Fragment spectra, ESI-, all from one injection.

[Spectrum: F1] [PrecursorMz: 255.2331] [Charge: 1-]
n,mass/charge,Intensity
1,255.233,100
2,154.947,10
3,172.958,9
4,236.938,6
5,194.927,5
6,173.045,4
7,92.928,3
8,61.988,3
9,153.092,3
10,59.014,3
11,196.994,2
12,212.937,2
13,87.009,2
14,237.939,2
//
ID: The ion is C16H31O2-. Eluted at 798 s. CE 30.

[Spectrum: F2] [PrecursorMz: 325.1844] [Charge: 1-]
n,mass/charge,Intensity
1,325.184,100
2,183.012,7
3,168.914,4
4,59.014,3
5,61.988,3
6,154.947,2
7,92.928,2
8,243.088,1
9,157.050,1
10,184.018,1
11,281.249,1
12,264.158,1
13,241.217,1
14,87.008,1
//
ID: Tentative composition C18H29O3S-. Eluted at 798 s. CE 30.

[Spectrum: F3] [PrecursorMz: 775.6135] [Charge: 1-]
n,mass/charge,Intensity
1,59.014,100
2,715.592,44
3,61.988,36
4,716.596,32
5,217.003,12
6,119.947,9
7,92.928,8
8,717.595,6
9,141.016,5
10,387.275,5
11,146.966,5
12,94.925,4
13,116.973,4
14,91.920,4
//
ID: Losses from the precursor: C2H4O2 to 715.592. Low-mass fragments fit 59.014 C2H3O2-. No confident formula. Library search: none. Eluted at 797 s. CE 30.

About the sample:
Source: Homo sapiens
Acquired on: Thermo Q Exactive Orbitrap
This injection: clinical group: healthy control; material: blood serum; treatment: ayahuasca; chromatography: Reversed phase; ACQUITY UPLC BEH C18 (50 x 2.1 mm, 1.7 µm); sample source: Blood serum
Project: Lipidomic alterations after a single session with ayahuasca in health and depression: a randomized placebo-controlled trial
